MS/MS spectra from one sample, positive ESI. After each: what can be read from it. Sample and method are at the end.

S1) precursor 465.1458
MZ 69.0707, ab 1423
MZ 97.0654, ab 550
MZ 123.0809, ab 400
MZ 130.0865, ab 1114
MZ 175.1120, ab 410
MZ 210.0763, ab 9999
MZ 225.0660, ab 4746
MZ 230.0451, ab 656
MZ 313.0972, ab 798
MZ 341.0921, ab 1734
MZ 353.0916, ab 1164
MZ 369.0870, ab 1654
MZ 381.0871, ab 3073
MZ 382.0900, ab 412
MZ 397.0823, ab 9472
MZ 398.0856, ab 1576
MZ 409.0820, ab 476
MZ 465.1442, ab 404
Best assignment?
By mass alone: 130.0865 C6H12NO2+, 97.0654 C6H9O+. No confident formula. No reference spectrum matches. Elutes at 41.8 min.

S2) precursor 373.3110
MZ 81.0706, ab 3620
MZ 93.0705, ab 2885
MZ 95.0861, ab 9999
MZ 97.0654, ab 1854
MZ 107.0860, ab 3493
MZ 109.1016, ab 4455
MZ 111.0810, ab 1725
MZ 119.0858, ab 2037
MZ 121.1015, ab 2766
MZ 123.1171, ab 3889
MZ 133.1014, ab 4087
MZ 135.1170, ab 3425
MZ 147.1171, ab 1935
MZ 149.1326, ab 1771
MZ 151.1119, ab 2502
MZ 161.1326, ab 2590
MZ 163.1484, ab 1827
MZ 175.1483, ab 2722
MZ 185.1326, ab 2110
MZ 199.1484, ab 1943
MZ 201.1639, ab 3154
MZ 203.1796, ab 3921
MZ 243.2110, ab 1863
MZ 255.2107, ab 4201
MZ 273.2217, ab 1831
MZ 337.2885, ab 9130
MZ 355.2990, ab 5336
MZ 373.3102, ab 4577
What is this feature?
By mass alone: 163.1484 C12H19+, 161.1326 C12H17+, 151.1119 C10H15O+, 149.1326 C11H17+, 147.1171 C11H15+, 135.1170 C10H15+, 133.1014 C10H13+, 123.1171 C9H15+, 121.1015 C9H13+, 119.0858 C9H11+, 111.0810 C7H11O+, 109.1016 C8H13+, 107.0860 C8H11+, 97.0654 C6H9O+, 95.0861 C7H11+, 93.0705 C7H9+. No confident formula. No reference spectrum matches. Elutes at 41.7 min.

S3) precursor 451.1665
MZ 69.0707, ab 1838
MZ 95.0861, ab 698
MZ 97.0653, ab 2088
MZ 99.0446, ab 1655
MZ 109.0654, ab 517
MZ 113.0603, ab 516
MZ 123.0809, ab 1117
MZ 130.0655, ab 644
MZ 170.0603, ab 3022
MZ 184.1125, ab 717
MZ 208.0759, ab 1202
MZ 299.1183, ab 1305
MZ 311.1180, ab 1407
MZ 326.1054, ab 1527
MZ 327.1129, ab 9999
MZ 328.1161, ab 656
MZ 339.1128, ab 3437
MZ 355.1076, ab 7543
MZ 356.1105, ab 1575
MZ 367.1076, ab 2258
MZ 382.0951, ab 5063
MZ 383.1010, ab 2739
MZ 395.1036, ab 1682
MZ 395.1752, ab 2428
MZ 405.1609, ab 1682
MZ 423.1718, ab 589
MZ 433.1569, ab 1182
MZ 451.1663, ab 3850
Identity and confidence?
By mass alone: 130.0655 C9H8N+, 123.0809 C8H11O+, 113.0603 C6H9O2+, 109.0654 C7H9O+, 99.0446 C5H7O2+, 97.0653 C6H9O+, 95.0861 C7H11+. No confident formula. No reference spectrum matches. Elutes at 42.1 min.

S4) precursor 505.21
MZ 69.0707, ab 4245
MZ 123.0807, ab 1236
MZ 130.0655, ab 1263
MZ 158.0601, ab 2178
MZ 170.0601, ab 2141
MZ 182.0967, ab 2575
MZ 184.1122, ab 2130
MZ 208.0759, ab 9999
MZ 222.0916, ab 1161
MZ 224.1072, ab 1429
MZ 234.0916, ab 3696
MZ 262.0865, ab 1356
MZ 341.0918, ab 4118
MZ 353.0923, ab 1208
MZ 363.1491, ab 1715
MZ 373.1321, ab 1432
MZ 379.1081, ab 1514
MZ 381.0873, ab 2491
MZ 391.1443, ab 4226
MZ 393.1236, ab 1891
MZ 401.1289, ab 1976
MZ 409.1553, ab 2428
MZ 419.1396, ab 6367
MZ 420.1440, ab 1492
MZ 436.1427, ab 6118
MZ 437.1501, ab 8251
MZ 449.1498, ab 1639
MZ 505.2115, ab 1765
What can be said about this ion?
By mass alone: 130.0655 C9H8N+, 123.0807 C8H11O+. No confident formula. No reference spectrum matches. Elutes at 42.3 min.

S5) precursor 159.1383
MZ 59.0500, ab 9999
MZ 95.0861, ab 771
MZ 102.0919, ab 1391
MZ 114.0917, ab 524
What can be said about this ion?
By mass alone: 114.0917 C6H12NO+, 102.0919 C5H12NO+. No confident formula. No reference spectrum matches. Elutes at 42.2 min.

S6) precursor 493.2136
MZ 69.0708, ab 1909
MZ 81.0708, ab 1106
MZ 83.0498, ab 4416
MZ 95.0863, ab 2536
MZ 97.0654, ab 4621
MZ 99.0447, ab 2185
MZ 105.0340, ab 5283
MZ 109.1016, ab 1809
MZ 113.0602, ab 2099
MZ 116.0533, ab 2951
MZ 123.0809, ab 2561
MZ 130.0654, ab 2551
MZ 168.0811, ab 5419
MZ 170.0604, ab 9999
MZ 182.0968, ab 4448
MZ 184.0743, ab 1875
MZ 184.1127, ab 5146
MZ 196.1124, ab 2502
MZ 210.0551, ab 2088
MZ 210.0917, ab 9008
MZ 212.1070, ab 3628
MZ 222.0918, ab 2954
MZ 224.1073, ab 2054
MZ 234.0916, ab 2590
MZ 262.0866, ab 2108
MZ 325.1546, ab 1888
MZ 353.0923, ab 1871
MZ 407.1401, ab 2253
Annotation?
By mass alone: 130.0654 C9H8N+, 123.0809 C8H11O+, 113.0602 C6H9O2+, 109.1016 C8H13+, 99.0447 C5H7O2+, 97.0654 C6H9O+, 83.0498 C5H7O+. No confident formula. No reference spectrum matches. Elutes at 41.8 min.

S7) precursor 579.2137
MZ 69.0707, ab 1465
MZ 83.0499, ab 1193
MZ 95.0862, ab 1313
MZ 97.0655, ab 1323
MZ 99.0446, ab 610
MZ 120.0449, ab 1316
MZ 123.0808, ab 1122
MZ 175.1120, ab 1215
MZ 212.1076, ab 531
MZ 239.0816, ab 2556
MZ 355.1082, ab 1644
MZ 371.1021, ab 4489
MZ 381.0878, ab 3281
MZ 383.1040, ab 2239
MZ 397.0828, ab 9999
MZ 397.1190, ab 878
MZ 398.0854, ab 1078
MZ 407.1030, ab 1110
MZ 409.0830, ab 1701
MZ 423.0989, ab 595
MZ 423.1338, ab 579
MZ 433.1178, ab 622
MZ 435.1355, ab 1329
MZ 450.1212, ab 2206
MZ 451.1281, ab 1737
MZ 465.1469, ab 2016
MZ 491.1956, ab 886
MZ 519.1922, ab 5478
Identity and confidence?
By mass alone: 123.0808 C8H11O+, 99.0446 C5H7O2+, 97.0655 C6H9O+, 95.0862 C7H11+. No confident formula. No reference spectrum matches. Elutes at 41.8 min.

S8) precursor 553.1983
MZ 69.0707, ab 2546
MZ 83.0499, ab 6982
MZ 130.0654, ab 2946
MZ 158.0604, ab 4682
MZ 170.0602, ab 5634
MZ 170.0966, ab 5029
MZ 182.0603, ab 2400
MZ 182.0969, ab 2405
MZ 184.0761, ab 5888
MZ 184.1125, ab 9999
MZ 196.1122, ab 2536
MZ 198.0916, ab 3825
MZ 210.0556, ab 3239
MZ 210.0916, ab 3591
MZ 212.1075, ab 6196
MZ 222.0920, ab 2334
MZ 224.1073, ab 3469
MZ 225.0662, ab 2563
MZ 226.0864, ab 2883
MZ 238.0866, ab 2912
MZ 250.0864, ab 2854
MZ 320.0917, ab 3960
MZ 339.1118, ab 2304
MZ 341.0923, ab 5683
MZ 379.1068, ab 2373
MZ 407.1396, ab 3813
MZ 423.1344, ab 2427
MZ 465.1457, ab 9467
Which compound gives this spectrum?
By mass alone: 170.0966 C12H12N+, 130.0654 C9H8N+. No confident formula. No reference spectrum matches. Elutes at 41.8 min.

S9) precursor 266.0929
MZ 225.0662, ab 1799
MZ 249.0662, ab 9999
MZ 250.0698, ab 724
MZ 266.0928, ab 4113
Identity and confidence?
No confident formula. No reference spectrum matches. Elutes at 41.9 min.

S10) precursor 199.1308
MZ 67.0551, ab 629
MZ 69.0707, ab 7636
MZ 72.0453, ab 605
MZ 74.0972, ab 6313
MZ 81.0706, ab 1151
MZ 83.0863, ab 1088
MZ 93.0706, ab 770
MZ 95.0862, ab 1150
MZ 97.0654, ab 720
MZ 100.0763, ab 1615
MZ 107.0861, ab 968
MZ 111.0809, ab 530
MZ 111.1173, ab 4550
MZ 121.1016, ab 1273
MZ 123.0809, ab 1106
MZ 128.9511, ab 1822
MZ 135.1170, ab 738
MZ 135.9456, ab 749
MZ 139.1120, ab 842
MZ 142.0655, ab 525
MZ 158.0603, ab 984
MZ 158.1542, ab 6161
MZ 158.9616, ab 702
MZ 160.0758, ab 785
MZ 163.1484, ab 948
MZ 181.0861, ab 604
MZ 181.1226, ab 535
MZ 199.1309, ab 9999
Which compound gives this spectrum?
By mass alone: 123.0809 C8H11O+. No confident formula. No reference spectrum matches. Elutes at 41.9 min.

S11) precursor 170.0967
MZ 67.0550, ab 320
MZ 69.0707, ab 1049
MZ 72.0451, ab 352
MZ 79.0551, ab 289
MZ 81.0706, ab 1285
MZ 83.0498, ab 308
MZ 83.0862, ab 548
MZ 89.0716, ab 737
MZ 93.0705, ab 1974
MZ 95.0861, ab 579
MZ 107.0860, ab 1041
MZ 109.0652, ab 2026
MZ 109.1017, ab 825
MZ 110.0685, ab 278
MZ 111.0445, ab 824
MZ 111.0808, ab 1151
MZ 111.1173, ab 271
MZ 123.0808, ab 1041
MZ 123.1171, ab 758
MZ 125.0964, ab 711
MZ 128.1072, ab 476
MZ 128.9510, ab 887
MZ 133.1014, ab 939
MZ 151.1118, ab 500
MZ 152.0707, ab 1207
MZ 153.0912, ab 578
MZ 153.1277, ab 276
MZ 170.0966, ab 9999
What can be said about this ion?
No confident formula. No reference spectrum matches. Elutes at 42.1 min.

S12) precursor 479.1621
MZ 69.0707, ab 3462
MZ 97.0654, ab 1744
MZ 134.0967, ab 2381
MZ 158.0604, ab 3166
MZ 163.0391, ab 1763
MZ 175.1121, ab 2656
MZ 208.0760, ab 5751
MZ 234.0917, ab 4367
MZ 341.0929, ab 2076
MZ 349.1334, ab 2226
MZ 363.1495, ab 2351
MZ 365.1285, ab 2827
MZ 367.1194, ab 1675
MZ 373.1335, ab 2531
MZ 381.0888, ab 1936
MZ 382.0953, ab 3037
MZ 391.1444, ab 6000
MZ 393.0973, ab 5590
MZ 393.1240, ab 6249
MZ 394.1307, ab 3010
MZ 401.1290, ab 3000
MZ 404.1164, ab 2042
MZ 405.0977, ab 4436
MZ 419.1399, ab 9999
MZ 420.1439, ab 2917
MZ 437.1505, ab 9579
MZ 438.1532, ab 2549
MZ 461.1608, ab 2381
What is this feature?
Reads as metal adduct ion. Elutes at 41.8 min.

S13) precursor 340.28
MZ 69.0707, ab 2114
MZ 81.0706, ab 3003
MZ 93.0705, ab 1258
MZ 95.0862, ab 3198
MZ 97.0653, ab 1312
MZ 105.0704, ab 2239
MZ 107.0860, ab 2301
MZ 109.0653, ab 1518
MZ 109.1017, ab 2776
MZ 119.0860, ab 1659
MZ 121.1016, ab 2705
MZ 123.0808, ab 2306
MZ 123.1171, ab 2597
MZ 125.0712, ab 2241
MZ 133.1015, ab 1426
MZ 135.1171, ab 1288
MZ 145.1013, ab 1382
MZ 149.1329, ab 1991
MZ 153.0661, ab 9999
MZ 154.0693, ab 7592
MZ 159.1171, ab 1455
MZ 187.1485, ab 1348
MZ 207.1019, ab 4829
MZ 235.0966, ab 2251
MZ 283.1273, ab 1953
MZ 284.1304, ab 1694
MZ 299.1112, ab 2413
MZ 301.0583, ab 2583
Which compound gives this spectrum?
By mass alone: 149.1329 C11H17+, 135.1171 C10H15+, 133.1015 C10H13+, 125.0712 C6H9N2O+, 123.1171 C9H15+, 123.0808 C8H11O+, 121.1016 C9H13+, 119.0860 C9H11+, 109.1017 C8H13+, 109.0653 C7H9O+, 107.0860 C8H11+, 105.0704 C8H9+, 97.0653 C6H9O+, 95.0862 C7H11+. No confident formula. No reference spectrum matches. Elutes at 42.4 min.

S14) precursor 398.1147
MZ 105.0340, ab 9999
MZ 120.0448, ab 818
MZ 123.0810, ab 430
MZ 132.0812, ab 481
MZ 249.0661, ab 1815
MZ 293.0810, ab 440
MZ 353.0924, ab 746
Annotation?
No confident formula. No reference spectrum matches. Elutes at 42.4 min.

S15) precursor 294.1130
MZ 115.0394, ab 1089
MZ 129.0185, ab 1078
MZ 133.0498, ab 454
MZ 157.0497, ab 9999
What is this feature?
By mass alone: 157.0497 C7H9O4+, 129.0185 C5H5O4+, 115.0394 C5H7O3+. No confident formula. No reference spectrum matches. Elutes at 42.0 min.

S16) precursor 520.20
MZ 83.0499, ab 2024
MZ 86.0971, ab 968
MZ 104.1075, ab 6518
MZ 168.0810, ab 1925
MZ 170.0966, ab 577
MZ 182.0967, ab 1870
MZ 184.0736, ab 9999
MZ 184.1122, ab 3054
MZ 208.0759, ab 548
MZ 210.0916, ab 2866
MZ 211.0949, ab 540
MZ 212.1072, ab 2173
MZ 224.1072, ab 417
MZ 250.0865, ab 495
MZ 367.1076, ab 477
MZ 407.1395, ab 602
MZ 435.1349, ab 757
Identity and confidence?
By mass alone: 170.0966 C12H12N+, 104.1075 C5H14NO+. No confident formula. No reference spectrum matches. Elutes at 41.7 min.

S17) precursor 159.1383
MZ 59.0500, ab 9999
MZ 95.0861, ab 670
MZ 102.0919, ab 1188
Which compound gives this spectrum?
By mass alone: 102.0919 C5H12NO+. No confident formula. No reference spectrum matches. Elutes at 41.8 min.

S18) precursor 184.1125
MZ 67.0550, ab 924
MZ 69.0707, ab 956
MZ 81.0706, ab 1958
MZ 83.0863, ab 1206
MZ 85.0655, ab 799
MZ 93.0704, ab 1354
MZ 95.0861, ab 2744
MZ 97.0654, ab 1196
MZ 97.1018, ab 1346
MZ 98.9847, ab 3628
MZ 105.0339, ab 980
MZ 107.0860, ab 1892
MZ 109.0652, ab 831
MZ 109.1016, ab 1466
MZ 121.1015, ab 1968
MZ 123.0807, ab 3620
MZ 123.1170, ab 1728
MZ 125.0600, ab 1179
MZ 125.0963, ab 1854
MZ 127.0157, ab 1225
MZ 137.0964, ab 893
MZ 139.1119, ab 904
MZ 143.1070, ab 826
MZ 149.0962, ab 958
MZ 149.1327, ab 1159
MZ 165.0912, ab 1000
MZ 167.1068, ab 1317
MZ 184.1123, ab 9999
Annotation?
No confident formula. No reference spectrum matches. Elutes at 41.9 min.

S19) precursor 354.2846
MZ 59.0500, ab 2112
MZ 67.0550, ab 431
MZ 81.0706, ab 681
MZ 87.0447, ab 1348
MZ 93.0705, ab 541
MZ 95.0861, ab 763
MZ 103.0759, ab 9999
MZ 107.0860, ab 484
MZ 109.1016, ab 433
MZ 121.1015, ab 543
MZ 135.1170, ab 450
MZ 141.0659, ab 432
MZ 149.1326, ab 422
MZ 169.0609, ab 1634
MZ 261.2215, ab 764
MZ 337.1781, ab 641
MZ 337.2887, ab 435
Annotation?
By mass alone: 121.1015 C9H13+, 103.0759 C5H11O2+, 95.0861 C7H11+, 93.0705 C7H9+, 87.0447 C4H7O2+. No confident formula. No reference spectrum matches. Elutes at 41.7 min.

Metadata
Organism or sample type: Aspergillus terreus
Mass spectrometer: Q Exactive
Project: FAC-MS A terreus
